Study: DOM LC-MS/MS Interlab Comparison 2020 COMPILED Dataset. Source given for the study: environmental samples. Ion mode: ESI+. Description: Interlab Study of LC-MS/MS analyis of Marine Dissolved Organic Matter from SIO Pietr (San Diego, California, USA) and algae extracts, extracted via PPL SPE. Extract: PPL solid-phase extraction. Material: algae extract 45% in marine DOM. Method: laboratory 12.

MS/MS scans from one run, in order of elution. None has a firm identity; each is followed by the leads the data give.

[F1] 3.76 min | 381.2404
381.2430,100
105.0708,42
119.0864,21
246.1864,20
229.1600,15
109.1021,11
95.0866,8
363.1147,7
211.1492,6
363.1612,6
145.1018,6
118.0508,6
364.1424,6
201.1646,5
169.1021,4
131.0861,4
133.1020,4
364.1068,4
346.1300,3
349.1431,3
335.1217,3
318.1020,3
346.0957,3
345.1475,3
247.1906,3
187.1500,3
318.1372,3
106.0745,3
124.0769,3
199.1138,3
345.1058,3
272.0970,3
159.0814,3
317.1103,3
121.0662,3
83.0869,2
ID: Low-mass fragments fit 169.1021 C13H13+, 145.1018 C11H13+, 131.0861 C10H11+, 124.0769 C7H10NO+, 121.0662 C8H9O+, 119.0864 C9H11+, 118.0508 C4H8NO3+, 109.1021 C8H13+, 105.0708 C8H9+, 95.0866 C7H11+, 83.0869 C6H11+. Formula candidates: C20H33N2O5+ 0.25. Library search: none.

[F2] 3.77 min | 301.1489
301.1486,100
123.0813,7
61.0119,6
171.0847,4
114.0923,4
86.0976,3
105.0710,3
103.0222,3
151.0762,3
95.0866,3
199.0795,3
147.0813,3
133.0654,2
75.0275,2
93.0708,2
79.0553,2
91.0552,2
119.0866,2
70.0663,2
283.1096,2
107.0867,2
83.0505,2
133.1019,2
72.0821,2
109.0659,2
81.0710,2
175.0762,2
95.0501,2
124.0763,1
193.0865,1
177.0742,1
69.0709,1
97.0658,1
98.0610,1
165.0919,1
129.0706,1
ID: Low-mass fragments fit 129.0706 C10H9+, 119.0866 C9H11+, 114.0923 C6H12NO+, 109.0659 C7H9O+, 107.0867 C8H11+, 105.0710 C8H9+, 98.0610 C5H8NO+, 97.0658 C6H9O+, 95.0866 C7H11+, 95.0501 C6H7O+, 93.0708 C7H9+, 91.0552 C7H7+, 86.0976 C5H12N+, 83.0505 C5H7O+, 81.0710 C6H9+, 79.0553 C6H7+, 72.0821 C4H10N+, 70.0663 C4H8N+, 69.0709 C5H9+. No formula scored well. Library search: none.

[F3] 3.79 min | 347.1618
347.1625,100 (C18H23N2O5+ (precursor))
315.1351,67 (C17H19N2O4+ (loss of CH4O))
316.1381,9
329.1476,8
86.0976,8 (C5H12N+)
329.1169,8
287.1388,6
330.1373,6 (C18H20NO5+ (loss of NH3))
301.1127,5
84.0455,4 (C4H6NO+)
95.0503,4 (C6H7O+)
283.1062,4
255.1047,4
109.0658,4 (C7H9O+)
83.0502,4 (C5H7O+)
111.0450,4 (C6H7O2+)
330.0996,3
302.1460,3
93.0710,3 (C7H9+)
303.1355,3 (C16H19N2O4+ (loss of C2H4O))
143.0859,3 (C11H11+)
69.0346,3 (C4H5O+)
185.0973,3 (C13H13O+ (loss of C5H10N2O4))
116.0715,3 (C5H10NO2+)
124.0765,3 (C7H10NO+)
84.0820,3 (C5H10N+)
144.0662,3 (C6H10NO3+)
169.1027,3 (C13H13+ (loss of C5H10N2O5))
105.0709,3 (C8H9+)
301.1514,3
173.0969,3 (C12H13O+ (loss of C6H10N2O4))
302.1091,3
211.1129,3 (C15H15O+ (loss of C3H8N2O4))
122.0610,3 (C7H8NO+)
227.1066,3
303.1723,3 (C17H23N2O3+ (loss of CO2))
ID: C18H23N2O5+; most likely C18H22N2O5 as [M+H]+. No structure assigned. Estimated probability 0.87.

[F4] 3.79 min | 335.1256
335.1241,100 (C16H19N2O6+ (precursor))
317.1137,45 (C16H17N2O5+ (loss of H2O))
317.1510,38
303.1361,25
318.1368,20
289.1165,16
215.1073,14 (C14H15O2+ (loss of C2H4N2O4))
275.1400,12
291.1360,12 (C15H19N2O4+ (loss of CO2))
318.1007,12 (C16H16NO6+ (loss of NH3))
271.1010,12
275.1028,11 (C14H15N2O4+ (loss of C2H4O2))
98.0612,11 (C5H8NO+)
70.0663,11 (C4H8N+)
303.0984,11 (C15H15N2O5+ (loss of CH4O))
85.0295,11 (C4H5O2+)
164.0713,11 (C9H10NO2+ (loss of C7H9NO4))
232.0976,10 (C13H14NO3+ (loss of C3H5NO3))
290.1055,10 (C15H16NO5+ (loss of CH3NO))
299.1022,10
107.0865,9 (C8H11+)
218.1187,9 (C13H16NO2+ (loss of C3H3NO4))
145.1019,9 (C11H13+ (loss of C5H6N2O6))
246.1147,9 (C14H16NO3+ (loss of C2H3NO3))
69.0346,9 (C4H5O+)
274.1110,9
143.0862,8 (C11H11+ (loss of C5H8N2O6))
124.0766,8 (C7H10NO+)
56.0506,8 (C3H6N+)
173.0971,8 (C12H13O+ (loss of C4H6N2O5))
157.1013,8 (C12H13+ (loss of C4H6N2O6))
110.0611,8 (C6H8NO+)
86.0977,8 (C5H12N+)
203.0381,8
289.1545,8
159.0813,8 (C11H11O+ (loss of C5H8N2O5))
ID: Tentative composition C16H19N2O6+. A better scan would help confirm this. Estimated probability 0.85.

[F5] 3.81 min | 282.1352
282.1356,100 (C14H20NO5+ (precursor))
264.1246,51 (C14H18NO4+ (loss of H2O))
264.0884,41
250.1088,33 (C13H16NO4+ (loss of CH4O))
264.1611,20
121.0659,20 (C8H9O+ (loss of C6H11NO4))
204.1028,19 (C12H14NO2+ (loss of C2H6O3))
265.1223,19
236.1289,19 (C13H18NO3+ (loss of CH2O2))
232.0979,17 (C13H14NO3+ (loss of CH6O2))
246.1138,17 (C14H16NO3+ (loss of 2 H2O))
263.1411,15
222.1500,15
163.0758,14 (C10H11O2+ (loss of C4H9NO3))
218.1182,14 (C13H16NO2+ (loss of CH2O2 + H2O))
236.0921,14 (C12H14NO4+ (loss of C2H6O))
222.1138,13 (C12H16NO3+ (loss of C2H4O2))
194.1190,13 (C11H16NO2+ (loss of C3H4O3))
190.0866,13 (C11H12NO2+ (loss of C3H8O3))
178.0868,12 (C10H12NO2+ (loss of C4H8O3))
107.0864,12 (C8H11+ (loss of C6H9NO5))
176.1074,12 (C11H14NO+ (loss of C3H6O4))
236.1653,12
218.0828,12 (C12H12NO3+ (loss of C2H8O2))
124.0765,12 (C7H10NO+ (loss of C7H10O4))
237.1295,11
147.0813,11 (C10H11O+ (loss of C4H9NO4))
133.1019,11
135.0814,11
89.0608,10 (C4H9O2+ (loss of C10H11NO3))
220.0973,10 (C12H14NO3+ (loss of C2H6O2))
123.0814,9
105.0708,9 (C8H9+ (loss of C6H11NO5))
180.1030,9 (C10H14NO2+ (loss of C4H6O3))
119.0864,9 (C9H11+ (loss of C5H9NO5))
110.0611,9 (C6H8NO+ (loss of C8H12O4))
ID: C14H20NO5+; most likely C14H19NO5 as [M+H]+. No structure assigned. Estimated probability 0.78.

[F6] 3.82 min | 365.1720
365.1746,100 (C18H25N2O6+ (precursor))
332.1878,33
347.1607,25 (C18H23N2O5+ (loss of H2O))
347.1294,23
333.1918,19
319.1283,14
348.1482,13 (C18H22NO6+ (loss of NH3))
333.1481,11 (C17H21N2O5+ (loss of CH4O))
136.0768,11 (C8H10NO+)
348.1122,11
320.1175,10
301.1130,9
120.0819,8 (C8H10N+)
124.0767,8 (C7H10NO+)
330.1364,8 (C18H20NO5+ (loss of H2O + NH3))
273.1154,8 (C16H17O4+ (loss of C2H8N2O2))
124.1132,8 (C8H14N+)
333.1092,7
302.1054,7 (C16H16NO5+ (loss of C2H9NO))
95.0502,7 (C6H7O+)
231.1027,6 (C14H15O3+ (loss of C4H10N2O3))
161.0973,6 (C11H13O+)
109.0660,6 (C7H9O+)
287.0989,6
302.1407,6 (C17H20NO4+ (loss of CH5NO2))
315.1370,6 (C17H19N2O4+ (loss of CH6O2))
175.0762,6 (C11H11O2+ (loss of C7H14N2O4))
145.1027,6 (C11H13+)
276.1257,6 (C15H18NO4+ (loss of C3H7NO2))
260.0952,6 (C17H12N2O+•)
105.0709,6 (C8H9+)
215.1081,6 (C14H15O2+ (loss of C4H10N2O4))
84.0821,6 (C5H10N+)
173.0969,6 (C12H13O+ (loss of C6H12N2O5))
163.0760,6 (C10H11O2+)
330.1004,6
ID: Tentative composition C18H25N2O6+. Estimated probability 0.62.

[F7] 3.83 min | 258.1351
198.1136,100 (C10H16NO3+ (loss of C2H4O2))
69.0711,46 (C5H9+ (loss of C7H11NO5))
142.0506,43 (C6H8NO3+ (loss of C6H12O2))
169.0880,37
100.1130,26 (C6H14N+ (loss of C6H6O5))
114.0923,23 (C6H12NO+ (loss of C6H8O4))
86.0976,22 (C5H12N+ (loss of C7H8O5))
70.0662,19 (C4H8N+ (loss of C8H12O5))
97.0658,18 (C6H9O+ (loss of C6H11NO4))
85.0295,17 (C4H5O2+ (loss of C8H15NO3))
84.0817,15 (C5H10N+ (loss of C7H10O5))
107.0864,14 (C8H11+ (loss of C4H9NO5))
111.0450,12 (C6H7O2+ (loss of C6H13NO3))
84.0454,12 (C4H6NO+ (loss of C8H14O4))
123.0815,12
130.0507,12 (C5H8NO3+ (loss of C7H12O2))
93.0709,11 (C7H9+ (loss of C5H11NO5))
116.0712,11 (C5H10NO2+ (loss of C7H10O3))
184.1341,10 (C10H18NO2+ (loss of C2H2O3))
128.0714,10 (C6H10NO2+ (loss of C6H10O3))
95.0501,10 (C6H7O+ (loss of C6H13NO4))
121.1017,10
87.0452,10 (C4H7O2+ (loss of C8H13NO3))
109.0654,10 (C7H9O+ (loss of C5H11NO4))
99.0450,10 (C5H7O2+ (loss of C7H13NO3))
199.1141,9
81.0710,9 (C6H9+ (loss of C6H11NO5))
83.0503,9 (C5H7O+ (loss of C7H13NO4))
213.0942,9
151.0760,9 (C9H11O2+ (loss of C3H9NO3))
198.1490,9
126.0920,9 (C7H12NO+ (loss of C5H8O4))
185.0984,9
69.0350,9
169.1028,9
157.1033,9
ID: C12H20NO5+; most likely C12H19NO5 as [M+H]+. No structure assigned. Estimated probability 0.72.

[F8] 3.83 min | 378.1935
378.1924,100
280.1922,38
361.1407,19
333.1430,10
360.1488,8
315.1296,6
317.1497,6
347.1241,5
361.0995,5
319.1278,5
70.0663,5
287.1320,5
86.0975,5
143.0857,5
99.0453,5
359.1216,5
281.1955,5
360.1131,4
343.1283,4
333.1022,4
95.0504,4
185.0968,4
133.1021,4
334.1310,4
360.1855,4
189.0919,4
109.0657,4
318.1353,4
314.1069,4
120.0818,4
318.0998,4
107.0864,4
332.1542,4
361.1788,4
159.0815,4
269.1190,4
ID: Probably not a sample metabolite as such: calcium adduct ion, CaC17H33NO4Na+. Estimated probability 0.52.

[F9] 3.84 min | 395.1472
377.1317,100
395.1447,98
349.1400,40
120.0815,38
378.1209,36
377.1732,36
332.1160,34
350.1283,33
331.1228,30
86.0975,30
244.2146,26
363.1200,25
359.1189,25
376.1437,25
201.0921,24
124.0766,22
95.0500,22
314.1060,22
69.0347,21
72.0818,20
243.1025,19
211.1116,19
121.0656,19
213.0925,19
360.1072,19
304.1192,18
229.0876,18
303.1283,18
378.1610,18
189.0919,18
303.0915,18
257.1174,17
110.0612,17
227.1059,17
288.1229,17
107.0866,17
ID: Losses from the precursor: NH3 to 378.1209, CH4O to 363.1200. Low-mass fragments fit 124.0766 C7H10NO+, 121.0656 C8H9O+, 120.0815 C8H10N+, 110.0612 C6H8NO+, 107.0866 C8H11+, 95.0500 C6H7O+, 86.0975 C5H12N+, 72.0818 C4H10N+, 69.0347 C4H5O+. No formula scored well. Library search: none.

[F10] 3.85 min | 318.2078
318.2085,100 (C19H28NO3+ (precursor))
301.1194,8
273.1200,4
301.1567,3
86.0975,2 (C5H12N+)
300.1625,2
300.1977,2 (C19H26NO2+ (loss of H2O))
287.1037,2
109.0658,2 (C7H9O+)
227.1077,2
95.0501,2 (C6H7O+)
136.0763,2 (C8H10NO+ (loss of C11H18O2))
287.1398,2
81.0711,2 (C6H9+)
147.0811,2 (C10H11O+ (loss of C9H17NO2))
199.1126,2 (C14H15O+ (loss of C5H13NO2))
145.1012,2 (C11H13+ (loss of C8H15NO3))
213.0921,2
121.0656,2 (C8H9O+ (loss of C11H19NO2))
135.0809,2
173.0967,2 (C12H13O+ (loss of C7H15NO2))
259.1073,2
93.0711,1 (C7H9+)
185.0966,1 (C13H13O+ (loss of C6H15NO2))
171.0815,1 (C12H11O+ (loss of C7H17NO2))
197.0970,1
99.0449,1 (C5H7O2+)
91.0552,1 (C7H7+)
163.0767,1 (C10H11O2+ (loss of C9H17NO))
273.0833,1
137.0607,1 (C8H9O2+ (loss of C11H19NO))
124.0766,1 (C7H10NO+ (loss of C12H18O2))
133.0660,1 (C9H9O+ (loss of C10H19NO2))
128.0715,1 (C6H10NO2+ (loss of C13H18O))
95.0870,1 (C7H11+)
209.0975,1
ID: Tentative composition C19H28NO3+. Estimated probability 0.51.

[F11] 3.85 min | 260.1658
260.1656,100 (C16H22NO2+ (precursor))
146.0457,3
86.0975,3 (C5H12N+ (loss of C11H10O2))
243.1166,2
101.0607,2 (C5H9O2+ (loss of C11H13N))
215.1045,1
100.0401,1 (C4H6NO2+ (loss of C12H16))
105.0707,1 (C8H9+ (loss of C8H13NO2))
214.1606,1 (C15H20N+ (loss of CH2O2))
187.0745,1
72.0819,1 (C4H10N+ (loss of C12H12O2))
143.0862,1 (C11H11+ (loss of C5H11NO2))
201.0892,1
123.0815,1
216.1017,1
114.0921,1 (C6H12NO+ (loss of C10H10O))
145.1018,1 (C11H13+ (loss of C5H9NO2))
84.0453,1 (C4H6NO+ (loss of C12H16O))
84.0817,1 (C5H10N+ (loss of C11H12O2))
173.0967,1 (C12H13O+ (loss of C4H9NO))
93.0709,1 (C7H9+ (loss of C9H13NO2))
120.0815,1 (C8H10N+ (loss of C8H12O2))
119.0862,1 (C9H11+ (loss of C7H11NO2))
159.0810,1 (C11H11O+ (loss of C5H11NO))
132.1025,1 (C6H14NO2+ (loss of C10H8))
171.1177,1 (C13H15+ (loss of C3H7NO2))
81.0709,1 (C6H9+ (loss of C10H13NO2))
70.0662,1 (C4H8N+ (loss of C12H14O2))
199.1141,1
97.0657,1 (C6H9O+ (loss of C10H13NO))
100.0766,1 (C5H10NO+ (loss of C11H12O))
220.0835,1
215.0719,1
69.0710,1 (C5H9+ (loss of C11H13NO2))
190.0880,1 (C11H12NO2+ (loss of C5H10))
121.0656,1 (C8H9O+ (loss of C8H13NO))
ID: The ion is C16H22NO2+. Estimated probability 1.00.

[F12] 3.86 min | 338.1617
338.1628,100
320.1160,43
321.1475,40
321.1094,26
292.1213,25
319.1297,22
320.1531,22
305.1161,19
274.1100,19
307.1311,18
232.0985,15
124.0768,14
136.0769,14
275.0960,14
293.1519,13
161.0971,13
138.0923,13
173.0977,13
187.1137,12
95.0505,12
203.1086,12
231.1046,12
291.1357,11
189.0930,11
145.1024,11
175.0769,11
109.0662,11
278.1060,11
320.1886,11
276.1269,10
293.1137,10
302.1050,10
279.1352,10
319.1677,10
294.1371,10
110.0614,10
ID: Tentative composition C17H24NO6+.

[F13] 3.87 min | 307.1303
307.1310,100 (C15H19N2O5+ (precursor))
289.1194,33 (C15H17N2O4+ (loss of H2O))
289.1571,24
275.1421,23
290.1049,20 (C15H16NO5+ (loss of NH3))
288.1610,19
261.1233,18
274.1455,17
247.1457,16
137.0466,16
96.0819,15 (C6H10N+)
88.0767,13 (C4H10NO+)
262.1082,13 (C14H16NO4+ (loss of CH3NO))
290.1434,12
247.1127,11
244.0986,9 (C14H14NO3+ (loss of CH5NO2))
274.0622,9
145.1021,8 (C11H13+ (loss of C4H6N2O5))
159.0815,8 (C11H11O+ (loss of C4H8N2O4))
275.1041,8 (C14H15N2O4+ (loss of CH4O))
120.0817,8 (C8H10N+ (loss of C7H9NO5))
173.0971,8 (C12H13O+ (loss of C3H6N2O4))
124.0766,8 (C7H10NO+ (loss of C8H9NO4))
218.1194,8 (C13H16NO2+ (loss of C2H3NO3))
256.1358,8
228.1399,7
231.1142,7 (C13H15N2O2+ (loss of C2H4O3))
246.1136,7 (C14H16NO3+ (loss of CH3NO2))
163.0764,7 (C10H11O2+ (loss of C5H8N2O3))
70.0663,7 (C4H8N+)
187.1128,7 (C13H15O+ (loss of C2H4N2O4))
279.1727,7
201.0922,7 (C13H13O2+ (loss of C2H6N2O3))
216.1035,6 (C13H14NO2+ (loss of C2H5NO3))
180.1030,6 (C10H14NO2+ (loss of C5H5NO3))
110.0610,6 (C6H8NO+ (loss of C9H11NO4))
ID: Tentative composition C15H19N2O5+. Estimated probability 0.81.

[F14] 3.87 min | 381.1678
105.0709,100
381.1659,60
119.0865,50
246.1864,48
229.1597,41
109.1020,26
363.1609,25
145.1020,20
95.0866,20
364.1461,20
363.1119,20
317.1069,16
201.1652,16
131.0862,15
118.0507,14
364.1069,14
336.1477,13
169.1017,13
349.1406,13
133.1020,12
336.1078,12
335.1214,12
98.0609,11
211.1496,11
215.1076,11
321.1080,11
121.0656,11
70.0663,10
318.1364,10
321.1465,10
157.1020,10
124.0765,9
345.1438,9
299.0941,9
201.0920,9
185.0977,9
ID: Losses from the precursor: CH4O to 349.1406, CH3NO to 336.1477. Formula candidates: C18H25N2O7+ 0.51. If right, neutral C18H24N2O7, [M+H]+. Assuming C18H25N2O7+: main product ions: 349.1406 C17H21N2O6+, 336.1477 C17H22NO6+, 336.1078 C16H18NO7+, 321.1465 C16H21N2O5+, 318.1364 C17H20NO5+, 299.0941 C17H15O5+, 246.1864 C16H24NO+, 229.1597 C16H21O+, 215.1076 C14H15O2+, 211.1496 C16H19+, 201.1652 C15H21+, 201.0920 C13H13O2+, 185.0977 C13H13O+, 169.1017 C13H13+, 157.1020 C12H13+, 145.1020 C11H13+, 131.0862 C10H11+, 124.0765 C7H10NO+, 121.0656 C8H9O+, 119.0865 C9H11+, 118.0507 C4H8NO3+, 109.1020 C8H13+, 105.0709 C8H9+, 98.0609 C5H8NO+, 95.0866 C7H11+, 70.0663 C4H8N+. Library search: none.

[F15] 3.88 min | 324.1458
324.1460,100 (C16H22NO6+ (precursor))
251.1402,62
306.1356,54 (C16H20NO5+ (loss of H2O))
307.1301,53
266.1636,44
310.1537,38
306.0992,34
124.1128,31 (C8H14N+)
279.1345,29
124.0767,24 (C7H10NO+)
305.1511,24
305.1137,24
278.1408,23 (C15H20NO4+ (loss of CH2O2))
278.1044,23 (C14H16NO5+ (loss of C2H6O))
262.1088,22 (C14H16NO4+ (loss of C2H6O2))
246.1126,22 (C14H16NO3+ (loss of C2H6O3))
293.1149,21
275.1042,21
232.0979,20 (C13H14NO3+ (loss of C3H8O3))
136.0762,19 (C8H10NO+ (loss of C8H12O5))
234.1131,19 (C13H16NO3+ (loss of C3H6O3))
181.0984,18
260.0923,18 (C14H14NO4+ (loss of C2H8O2))
218.1188,18 (C13H16NO2+ (loss of C3H6O4))
173.0967,18 (C12H13O+ (loss of C4H9NO5))
189.0908,17
306.1721,17
288.1254,17 (C16H18NO4+ (loss of 2 H2O))
308.1143,17 (C15H18NO6+ (loss of CH4))
280.1195,17 (C14H18NO5+ (loss of C2H4O))
250.1083,17 (C13H16NO4+ (loss of C3H6O2))
264.1220,17
109.0658,15 (C7H9O+)
260.1301,15 (C15H18NO3+ (loss of CH2O2 + H2O))
307.1688,15
291.1353,15
ID: Tentative composition C16H22NO6+. A better scan would help confirm this. Estimated probability 0.71.

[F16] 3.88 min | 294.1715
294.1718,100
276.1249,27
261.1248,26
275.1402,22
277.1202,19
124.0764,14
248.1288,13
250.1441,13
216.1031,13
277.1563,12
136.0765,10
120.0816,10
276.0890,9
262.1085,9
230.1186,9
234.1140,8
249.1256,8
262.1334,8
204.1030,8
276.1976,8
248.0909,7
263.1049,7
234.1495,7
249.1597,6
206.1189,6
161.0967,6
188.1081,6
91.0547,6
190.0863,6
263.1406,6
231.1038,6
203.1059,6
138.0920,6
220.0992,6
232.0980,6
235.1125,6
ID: Tentative composition C16H24NO4+. A better scan would help confirm this.
